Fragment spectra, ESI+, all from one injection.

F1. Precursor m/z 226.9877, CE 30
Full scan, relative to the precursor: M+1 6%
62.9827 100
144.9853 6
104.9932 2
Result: Probably not a sample metabolite as such: salt cluster ion, C4H7O5Na4+. RT 0.3 min.

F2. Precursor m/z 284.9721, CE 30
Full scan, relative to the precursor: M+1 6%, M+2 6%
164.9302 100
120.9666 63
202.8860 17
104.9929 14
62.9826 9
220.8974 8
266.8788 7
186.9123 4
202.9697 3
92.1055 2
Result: Likely inorganic or metal-containing ion. RT 0.3 min.

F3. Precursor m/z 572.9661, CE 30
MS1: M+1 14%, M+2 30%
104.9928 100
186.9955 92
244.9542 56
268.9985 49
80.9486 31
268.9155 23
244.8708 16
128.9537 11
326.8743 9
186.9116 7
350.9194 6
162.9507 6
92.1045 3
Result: Probably not a sample metabolite as such: salt cluster ion, C12H18O12ClNa8+. RT 0.3 min.

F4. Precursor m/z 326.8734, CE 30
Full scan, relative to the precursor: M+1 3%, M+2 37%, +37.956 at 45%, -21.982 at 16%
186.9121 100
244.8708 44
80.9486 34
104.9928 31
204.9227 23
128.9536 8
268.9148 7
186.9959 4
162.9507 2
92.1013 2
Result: Likely inorganic or metal-containing ion. RT 0.3 min.

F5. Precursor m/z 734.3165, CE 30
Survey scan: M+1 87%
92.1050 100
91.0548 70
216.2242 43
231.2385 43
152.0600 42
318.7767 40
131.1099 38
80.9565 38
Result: Tentative composition C40H48NO12+. Another ion of the same compound would help confirm this. Some main peaks are unassigned, so the spectrum may be mixed. RT 0.4 min.

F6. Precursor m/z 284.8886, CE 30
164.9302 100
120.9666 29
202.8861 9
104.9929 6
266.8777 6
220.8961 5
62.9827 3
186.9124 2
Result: Likely inorganic or metal-containing ion. The spectrum may be mixed. RT 0.4 min.

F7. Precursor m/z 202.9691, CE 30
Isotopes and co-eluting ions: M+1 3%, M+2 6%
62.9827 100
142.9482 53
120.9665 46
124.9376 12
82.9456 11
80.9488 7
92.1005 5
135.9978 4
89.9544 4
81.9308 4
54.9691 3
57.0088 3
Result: Likely inorganic or metal-containing ion. RT 0.4 min.

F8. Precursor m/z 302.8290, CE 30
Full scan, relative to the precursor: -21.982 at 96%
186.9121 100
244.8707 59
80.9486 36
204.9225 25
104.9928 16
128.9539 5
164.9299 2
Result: Likely inorganic or metal-containing ion. RT 0.4 min.

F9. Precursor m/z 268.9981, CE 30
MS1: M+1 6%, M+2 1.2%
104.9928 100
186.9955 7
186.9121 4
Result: Probably not a sample metabolite as such: salt cluster ion, C6H9O6Na4+. RT 0.4 min.

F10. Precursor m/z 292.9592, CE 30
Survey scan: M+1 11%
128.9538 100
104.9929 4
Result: Likely inorganic or metal-containing ion. RT 0.4 min.

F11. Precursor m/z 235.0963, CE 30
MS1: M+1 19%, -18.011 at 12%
118.1231 100
105.0341 48 C7H5O+
113.0602 25 C6H9O2+
83.0498 25 C5H7O+
91.0548 22 C7H7+
69.0343 21 C4H5O+
92.1045 20
85.0290 18 C4H5O2+
95.0499 14 C6H7O+
235.0953 12 C13H15O4+ (precursor)
111.0444 10 C6H7O2+
67.0554 8 C5H7+
55.0552 7 C4H7+
92.0992 7
Result: The ion is C13H15O4+. RT 0.4 min.
Candidates, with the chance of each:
  0.12 10-phenyl-3,6,9,11-tetraoxatricyclo[5.4.0.02,4]undecane, c1ccc(C2OCC3OCC4OC4C3O2)cc1 as [M+H]+
  0.07 2-phenyl-4,4a,8,8a-tetrahydropyrano[3,2-d][1,3]dioxin-8-ol, OC1C=COC2COC(c3ccccc3)OC12 as [M+H]+
  0.06 OC1COC=CC2OC(c3ccccc3)OC12 as [M+H]+
  0.04 2-phenyl-4,4a,8,8a-tetrahydropyrano[3,2-d][1,3]dioxin-7-one, O=C1COC2COC(c3ccccc3)OC2C1 as [M+H]+
  0.04 OC1CC(O)C2OC(c3ccccc3)OCC2O1 as [M+H-H2O]+ (in silico)
  0.67 none of these

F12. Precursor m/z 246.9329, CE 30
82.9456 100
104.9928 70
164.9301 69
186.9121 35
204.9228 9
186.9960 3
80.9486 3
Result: Likely inorganic or metal-containing ion. The spectrum may be mixed. RT 0.4 min.

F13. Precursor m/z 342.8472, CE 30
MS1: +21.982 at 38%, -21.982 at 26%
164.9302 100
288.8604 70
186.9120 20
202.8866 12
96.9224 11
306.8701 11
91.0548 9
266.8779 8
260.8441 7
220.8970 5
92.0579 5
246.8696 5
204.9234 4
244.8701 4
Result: Likely inorganic or metal-containing ion. RT 0.4 min.

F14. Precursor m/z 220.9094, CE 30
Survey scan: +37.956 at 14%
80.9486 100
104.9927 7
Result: Probably not a sample metabolite as such: salt cluster ion, C2H3O2Cl2Na4+. RT 0.4 min.

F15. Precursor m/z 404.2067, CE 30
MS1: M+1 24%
91.0549 100 C7H7+
129.1133 30
92.1056 27
221.7498 25
262.8007 23
69.0341 20 C4H5O+
Result: Tentative composition C22H30NO6+. This scan alone may not settle the call. RT 0.4 min.

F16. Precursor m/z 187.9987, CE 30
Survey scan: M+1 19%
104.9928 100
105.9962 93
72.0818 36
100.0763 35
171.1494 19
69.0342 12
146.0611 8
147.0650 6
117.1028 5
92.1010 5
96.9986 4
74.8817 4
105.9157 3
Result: No confident formula. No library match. RT 0.4 min.

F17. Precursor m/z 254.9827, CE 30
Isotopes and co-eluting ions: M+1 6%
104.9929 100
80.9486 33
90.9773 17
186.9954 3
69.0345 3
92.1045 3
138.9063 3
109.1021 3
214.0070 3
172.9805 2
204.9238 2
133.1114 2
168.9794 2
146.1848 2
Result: Probably not a sample metabolite as such: salt cluster ion, C5H7O6Na4+. RT 0.4 min.

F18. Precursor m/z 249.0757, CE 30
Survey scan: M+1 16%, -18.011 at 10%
105.0341 100 C7H5O+
132.1386 74
118.1229 25
109.0287 11 C6H5O2+
81.0342 8 C5H5O+
99.0447 8 C5H7O2+
249.0776 8 C13H13O5+ (precursor)
127.0388 7 C6H7O3+
104.9924 7
Result: Tentative composition C13H13O5+. RT 0.4 min.

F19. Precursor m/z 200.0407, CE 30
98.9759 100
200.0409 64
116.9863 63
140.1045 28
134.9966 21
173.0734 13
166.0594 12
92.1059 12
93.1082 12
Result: Likely inorganic or metal-containing ion. The spectrum may be mixed. RT 0.4 min.

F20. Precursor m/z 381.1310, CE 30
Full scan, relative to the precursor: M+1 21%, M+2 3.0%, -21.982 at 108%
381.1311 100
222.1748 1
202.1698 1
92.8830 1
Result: The ion is C20H22NaO6+. Another ion of the same compound would help confirm this. RT 0.5 min.

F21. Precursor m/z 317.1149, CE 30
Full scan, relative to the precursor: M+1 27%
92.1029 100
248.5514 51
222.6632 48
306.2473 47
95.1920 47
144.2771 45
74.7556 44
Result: The ion is C16H22KO4+. Another ion of the same compound would help confirm this. Some main peaks are unassigned, so the spectrum may be mixed. RT 0.5 min.

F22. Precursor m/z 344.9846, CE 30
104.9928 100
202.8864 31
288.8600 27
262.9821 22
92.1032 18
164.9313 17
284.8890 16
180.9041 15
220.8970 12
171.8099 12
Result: Likely inorganic or metal-containing ion. This scan alone may not settle the call. The spectrum may be mixed. RT 0.5 min.

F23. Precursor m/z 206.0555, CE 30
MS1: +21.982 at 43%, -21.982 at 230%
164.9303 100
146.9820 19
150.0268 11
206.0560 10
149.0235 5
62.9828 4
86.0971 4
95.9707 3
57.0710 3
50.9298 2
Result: Tentative composition C5H14NNaO4P+. Some main peaks are unassigned, so the spectrum may be mixed. RT 0.5 min.

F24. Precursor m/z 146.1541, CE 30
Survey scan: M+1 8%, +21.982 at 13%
146.1541 100 C8H20NO+ (precursor)
86.0971 49 C5H12N+ (loss of C3H8O)
104.1076 43 C5H14NO+ (loss of C3H6)
104.9929 38
100.1126 30 C6H14N+ (loss of C2H6O)
58.0661 19 C3H8N+ (loss of C5H12O)
128.1436 11 C8H18N+ (loss of H2O)
72.0815 6 C4H10N+ (loss of C4H10O)
62.0609 4 C2H8NO+ (loss of C6H12)
114.1283 4 C7H16N+ (loss of CH4O)
128.1074 4
92.1014 3
Result: Likely formula C8H19NO ([M+H]+, ion C8H20NO+). RT 0.5 min.
Candidates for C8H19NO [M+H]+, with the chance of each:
  0.31 N-ethyl-N-propylpropan-1-amine oxide, CCC[N+]([O-])(CC)CCC
  0.06 CCCC[N+](C)([O-])CCC (in silico)
  0.63 none of these

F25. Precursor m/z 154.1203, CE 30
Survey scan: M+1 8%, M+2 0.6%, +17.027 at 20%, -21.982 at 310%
154.1208 100 C7H17NNaO+ (precursor)
111.0660 79
125.0815 47
112.0738 24 C4H11NNaO+ (loss of C3H6)
126.0894 16 C5H13NNaO+ (loss of C2H4)
Result: Tentative composition C7H17NNaO+. RT 0.5 min.
Candidates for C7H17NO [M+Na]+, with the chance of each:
  0.27 N,N-diethylpropan-2-amine oxide, CC[N+]([O-])(CC)C(C)C
  0.07 N,N-diethylpropan-1-amine oxide, CCC[N+]([O-])(CC)CC (in silico)
  0.66 none of these

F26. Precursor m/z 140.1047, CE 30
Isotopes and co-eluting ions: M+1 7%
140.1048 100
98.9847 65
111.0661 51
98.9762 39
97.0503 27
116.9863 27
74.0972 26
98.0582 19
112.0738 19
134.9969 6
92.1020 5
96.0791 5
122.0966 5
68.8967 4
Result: Precursor loses C2H4 to 112.0738, C3H6 to 98.0582. By mass alone: 74.0972 C4H12N+. No confident formula. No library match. RT 0.6 min.

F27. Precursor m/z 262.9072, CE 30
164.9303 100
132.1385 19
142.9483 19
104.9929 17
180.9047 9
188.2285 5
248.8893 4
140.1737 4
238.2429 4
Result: Likely inorganic or metal-containing ion. The spectrum may be mixed. RT 0.6 min.

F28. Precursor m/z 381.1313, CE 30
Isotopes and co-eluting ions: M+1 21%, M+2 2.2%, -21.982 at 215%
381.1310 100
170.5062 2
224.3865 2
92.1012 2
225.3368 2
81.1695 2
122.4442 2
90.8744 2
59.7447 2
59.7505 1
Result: Tentative composition C20H22NaO6+. Another ion of the same compound would help confirm this. RT 0.6 min.

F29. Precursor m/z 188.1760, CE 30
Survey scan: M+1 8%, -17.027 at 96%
72.0816 100 C4H10N+
100.0762 91 C5H10NO+ (loss of C4H12N2)
171.1493 35 C9H19N2O+ (loss of NH3)
188.1756 31 C9H22N3O+ (precursor)
104.9928 17
105.9968 10
117.1024 9 C5H13N2O+ (loss of C4H9N)
92.1012 8
92.1060 6
Result: [M+H]+ of C9H21N3O; best candidate, uncertain: N1-Acetylspermidine, CC(=O)NCCCNCCCCN. RT 0.6 min.
Candidates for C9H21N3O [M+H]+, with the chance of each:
  0.51 N1-Acetylspermidine, CC(=O)NCCCNCCCCN
  0.06 N8-Acetylspermidine, CC(=O)NCCCCNCCCN
  0.43 none of these

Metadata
Source: Homo sapiens
Instrument: Thermo Q Exactive Orbitrap
Strain: A375
Method: positive ion mode, C18 reversed phase
Material: melanoma cells
Extract: methanol
Sample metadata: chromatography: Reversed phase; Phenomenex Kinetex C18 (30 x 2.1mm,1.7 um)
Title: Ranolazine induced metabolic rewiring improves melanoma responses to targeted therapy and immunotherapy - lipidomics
